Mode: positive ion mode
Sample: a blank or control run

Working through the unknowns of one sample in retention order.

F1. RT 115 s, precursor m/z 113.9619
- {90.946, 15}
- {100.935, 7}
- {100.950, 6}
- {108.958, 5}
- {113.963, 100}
Likely inorganic or metal-containing ion.

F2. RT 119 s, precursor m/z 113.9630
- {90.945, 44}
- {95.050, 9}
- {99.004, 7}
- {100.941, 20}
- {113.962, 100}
Likely inorganic or metal-containing ion.

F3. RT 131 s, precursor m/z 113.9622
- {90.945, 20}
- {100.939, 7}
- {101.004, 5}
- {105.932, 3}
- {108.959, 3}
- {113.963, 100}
Likely inorganic or metal-containing ion.

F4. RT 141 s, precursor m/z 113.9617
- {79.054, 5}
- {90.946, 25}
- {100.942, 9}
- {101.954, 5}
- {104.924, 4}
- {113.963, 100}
Likely inorganic or metal-containing ion.

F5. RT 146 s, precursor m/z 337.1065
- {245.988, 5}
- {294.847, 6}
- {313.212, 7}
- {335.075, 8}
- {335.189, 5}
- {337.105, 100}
Best ion formula, uncertain: C20H17O5+.

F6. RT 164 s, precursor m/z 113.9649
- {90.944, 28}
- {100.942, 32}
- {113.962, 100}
Probably not a sample metabolite as such: iron adduct ion, FeC2H4NO+.

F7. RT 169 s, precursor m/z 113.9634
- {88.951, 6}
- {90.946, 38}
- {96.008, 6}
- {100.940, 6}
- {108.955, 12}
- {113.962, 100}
Likely inorganic or metal-containing ion.

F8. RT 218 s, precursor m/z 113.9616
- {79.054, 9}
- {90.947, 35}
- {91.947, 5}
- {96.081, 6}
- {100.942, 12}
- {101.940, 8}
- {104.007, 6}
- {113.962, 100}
Likely inorganic or metal-containing ion.

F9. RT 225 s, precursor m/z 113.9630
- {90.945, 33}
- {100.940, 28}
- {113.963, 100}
Likely inorganic or metal-containing ion. A better scan would help confirm this.

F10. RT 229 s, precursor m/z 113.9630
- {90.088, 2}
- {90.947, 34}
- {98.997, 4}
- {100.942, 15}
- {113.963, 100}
Likely inorganic or metal-containing ion.

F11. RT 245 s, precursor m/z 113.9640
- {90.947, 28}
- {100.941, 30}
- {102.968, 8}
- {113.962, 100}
Probably not a sample metabolite as such: iron adduct ion, FeC2H4NO+. A better scan would help confirm this.

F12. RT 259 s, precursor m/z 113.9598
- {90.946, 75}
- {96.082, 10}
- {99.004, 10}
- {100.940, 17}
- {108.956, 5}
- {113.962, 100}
Likely inorganic or metal-containing ion.

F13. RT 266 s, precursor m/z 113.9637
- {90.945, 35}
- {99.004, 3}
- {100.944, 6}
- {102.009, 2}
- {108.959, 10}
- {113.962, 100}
Likely inorganic or metal-containing ion.

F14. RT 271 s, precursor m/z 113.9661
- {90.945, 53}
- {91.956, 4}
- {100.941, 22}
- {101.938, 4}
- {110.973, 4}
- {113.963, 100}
Likely inorganic or metal-containing ion.

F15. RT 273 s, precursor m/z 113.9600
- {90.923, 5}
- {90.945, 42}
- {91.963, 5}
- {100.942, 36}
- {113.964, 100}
Likely inorganic or metal-containing ion. A better scan would help confirm this.
